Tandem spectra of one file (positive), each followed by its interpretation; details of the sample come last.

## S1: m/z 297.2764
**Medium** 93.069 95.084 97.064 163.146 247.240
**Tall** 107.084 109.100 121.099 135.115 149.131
Tentatively the lipid FA 18:1 methyl ester (C19H36O2, [M+H]+). Confidence 0.57. Retention 717 s.

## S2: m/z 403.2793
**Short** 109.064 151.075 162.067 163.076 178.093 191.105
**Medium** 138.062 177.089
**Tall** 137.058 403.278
Ranked ion formulas (unconfirmed): C20H39N2O6+, score 0.21. Retention 748 s.

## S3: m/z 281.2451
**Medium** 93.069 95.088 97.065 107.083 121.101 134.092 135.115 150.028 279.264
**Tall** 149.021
Tentative composition C18H33O2+. A better scan would help confirm this. Some main peaks are unassigned, so the spectrum may be mixed. Retention 746 s.

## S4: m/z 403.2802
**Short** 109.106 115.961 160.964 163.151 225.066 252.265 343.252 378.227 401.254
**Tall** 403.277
Tentative composition C25H39O4+. A better scan would help confirm this. Retention 714 s.

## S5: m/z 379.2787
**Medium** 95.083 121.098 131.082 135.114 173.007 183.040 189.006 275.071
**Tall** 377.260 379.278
Tentative composition C23H39O4+. A better scan would help confirm this. Some main peaks are unassigned, so the spectrum may be mixed. Retention 711 s.

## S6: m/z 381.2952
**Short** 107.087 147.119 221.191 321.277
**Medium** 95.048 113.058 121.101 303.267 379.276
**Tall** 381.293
Low-mass fragments fit 107.087 C8H11+. Retention 744 s.

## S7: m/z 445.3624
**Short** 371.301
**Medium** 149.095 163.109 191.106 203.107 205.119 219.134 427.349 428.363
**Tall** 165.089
Tentative composition C29H49O3+. Confidence 0.52. Retention 731 s.

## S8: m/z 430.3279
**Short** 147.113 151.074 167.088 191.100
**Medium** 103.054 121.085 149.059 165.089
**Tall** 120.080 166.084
Tentatively the lipid FA 18:1 amide of phenylalanine (C27H43NO3, [M+H]+). Confidence 0.66. Retention 751 s.

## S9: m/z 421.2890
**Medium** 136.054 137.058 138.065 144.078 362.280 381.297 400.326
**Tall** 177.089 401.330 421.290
Not annotated. Retention 744 s.

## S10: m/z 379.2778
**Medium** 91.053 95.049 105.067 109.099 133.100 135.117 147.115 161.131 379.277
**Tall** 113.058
Ranked ion formulas (unconfirmed): C18H39N2O6+, score 0.16. Low-mass fragments fit 135.117 C10H15+. Retention 704 s.

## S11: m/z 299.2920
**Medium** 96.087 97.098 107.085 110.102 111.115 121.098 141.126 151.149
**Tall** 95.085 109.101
Tentative composition C19H39O2+. Confidence 0.66. Retention 671 s.
Structure candidates for C19H38O2 [M+H]+, most likely first: Methyl stearate, CCCCCCCCCCCCCCCCCC(=O)OC 0.27; pristanate, CC(C)CCCC(C)CCCC(C)CCCC(C)C(=O)O 0.04; other 0.69

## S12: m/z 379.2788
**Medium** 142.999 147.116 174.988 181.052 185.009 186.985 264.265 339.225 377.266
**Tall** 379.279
Tentative composition C23H39O4+. A better scan would help confirm this. Some main peaks are unassigned, so the spectrum may be mixed. Retention 713 s.

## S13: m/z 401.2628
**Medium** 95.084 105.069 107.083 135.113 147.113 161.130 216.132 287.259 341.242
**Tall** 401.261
Tentative composition C23H38NaO4+. A better scan would help confirm this. Retention 687 s.

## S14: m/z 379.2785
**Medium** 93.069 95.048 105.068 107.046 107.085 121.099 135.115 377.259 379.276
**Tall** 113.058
Tentative composition C23H39O4+. Confidence 0.71. Retention 705 s.
Structure candidates for C23H38O4 [M+H]+, most likely first: Persenone A, CCCCCC=CCC=CCCCCCC=CC(=O)CC(O)COC(C)=O 0.49; other 0.51

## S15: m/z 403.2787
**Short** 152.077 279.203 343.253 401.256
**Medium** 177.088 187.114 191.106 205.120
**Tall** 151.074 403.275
Ranked ion formulas (unconfirmed): C20H39N2O6+, score 0.11. Retention 673 s.

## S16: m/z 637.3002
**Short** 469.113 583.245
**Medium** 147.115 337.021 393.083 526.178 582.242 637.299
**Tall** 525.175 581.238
Tentative composition C33H51O8P2+. Confidence 0.58. Retention 736 s.
Structure candidates for C33H50O8P2 [M+H]+, most likely first: CC(C)(C)c1ccc(OP2(=O)OCC3(CO2)COP(=O)(Oc2ccc(C(C)(C)C)cc2C(C)(C)C)OC3)c(C(C)(C)C)c1 0.47; other 0.53

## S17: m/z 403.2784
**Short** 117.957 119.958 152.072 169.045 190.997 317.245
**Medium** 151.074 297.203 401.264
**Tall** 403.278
Tentative composition C25H39O4+. A better scan would help confirm this. Retention 680 s.

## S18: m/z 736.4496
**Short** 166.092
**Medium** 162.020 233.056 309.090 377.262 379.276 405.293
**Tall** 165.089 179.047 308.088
C39H66N3O8S+; most likely C39H65N3O8S as [M+H]+. No structure assigned. Confidence 0.87. Retention 708 s.

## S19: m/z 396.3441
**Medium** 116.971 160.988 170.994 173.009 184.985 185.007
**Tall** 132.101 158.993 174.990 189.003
Tentative composition C24H46NO3+. A better scan would help confirm this. Some main peaks are unassigned, so the spectrum may be mixed. Retention 750 s.

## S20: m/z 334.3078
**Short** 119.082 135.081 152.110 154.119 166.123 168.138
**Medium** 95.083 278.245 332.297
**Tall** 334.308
Tentative composition C22H40NO+. A better scan would help confirm this. Confidence 0.74. Retention 759 s.

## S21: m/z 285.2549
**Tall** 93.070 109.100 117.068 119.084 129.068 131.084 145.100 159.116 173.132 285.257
Tentative composition C21H33+. A better scan would help confirm this. Confidence 0.79. Retention 722 s.

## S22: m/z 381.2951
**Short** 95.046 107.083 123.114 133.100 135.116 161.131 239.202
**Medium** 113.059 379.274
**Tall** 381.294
Ranked ion formulas (unconfirmed): C18H41N2O6+, score 0.15. Retention 746 s.

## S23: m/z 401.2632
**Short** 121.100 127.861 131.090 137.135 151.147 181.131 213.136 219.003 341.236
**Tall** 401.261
Tentative composition C23H38NaO4+. A better scan would help confirm this. Retention 689 s.

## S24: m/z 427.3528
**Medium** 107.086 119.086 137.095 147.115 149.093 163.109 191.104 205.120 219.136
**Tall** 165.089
C29H47O2+; most likely C29H46O2 as [M+H]+. No structure assigned. A better scan would help confirm this. Confidence 0.71. Retention 730 s.
Structure candidates for C29H46O2 [M+H]+, most likely first: CC(C)=CCCC(C)=CCCC(C)CCCC1(C)CCc2c(C)c(O)c(C)c(C)c2O1 0.06; Cc1c(C)c2c(c(C)c1O)CCC(C)(CCCC(C)CC=CC(C)C=CCC(C)C)O2 0.05; other 0.89

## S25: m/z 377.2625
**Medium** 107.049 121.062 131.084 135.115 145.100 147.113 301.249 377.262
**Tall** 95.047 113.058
Ranked ion formulas (unconfirmed): C18H37N2O6+, score 0.19. Retention 700 s.

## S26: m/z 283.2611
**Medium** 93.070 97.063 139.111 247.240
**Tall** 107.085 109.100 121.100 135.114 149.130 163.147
C18H35O2+; most likely C18H34O2 as [M+H]+. No structure assigned. Confidence 0.90. Retention 756 s.

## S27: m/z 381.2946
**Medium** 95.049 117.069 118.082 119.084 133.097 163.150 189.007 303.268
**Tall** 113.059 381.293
Unknown. Retention 738 s.

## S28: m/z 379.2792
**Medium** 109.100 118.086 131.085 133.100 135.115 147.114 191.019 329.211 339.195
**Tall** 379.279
Tentative composition C23H39O4+. A better scan would help confirm this. Retention 691 s.

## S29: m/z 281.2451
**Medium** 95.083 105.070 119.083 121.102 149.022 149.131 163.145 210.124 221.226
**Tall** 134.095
Tentative composition C18H33O2+. A better scan would help confirm this. Some main peaks are unassigned, so the spectrum may be mixed. Retention 737 s.

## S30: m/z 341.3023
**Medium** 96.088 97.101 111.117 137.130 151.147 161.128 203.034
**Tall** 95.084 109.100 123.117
Tentative composition C21H41O3+. Confidence 0.80. Retention 737 s.

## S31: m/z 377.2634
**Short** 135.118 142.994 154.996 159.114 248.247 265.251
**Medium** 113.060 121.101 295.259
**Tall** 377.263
Low-mass fragments fit 135.118 C10H15+. Retention 727 s.

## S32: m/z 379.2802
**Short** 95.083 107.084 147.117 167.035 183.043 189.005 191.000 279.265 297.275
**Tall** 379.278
Tentative composition C23H39O4+. A better scan would help confirm this. Retention 749 s.

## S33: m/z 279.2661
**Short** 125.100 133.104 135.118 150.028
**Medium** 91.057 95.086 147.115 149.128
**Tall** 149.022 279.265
Low-mass fragments fit 135.118 C10H15+, 95.086 C7H11+. Retention 749 s.

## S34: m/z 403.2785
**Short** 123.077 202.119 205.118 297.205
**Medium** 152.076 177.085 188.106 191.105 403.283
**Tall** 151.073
Tentative composition C25H39O4+. A better scan would help confirm this. Confidence 0.72. Retention 664 s.

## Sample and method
Source: Homo sapiens
MS platform: maXis
Study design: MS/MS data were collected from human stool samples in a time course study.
Material: stool
Method: maXis instrument, MS/MS
Data set: Human Stool Study from Human Stool
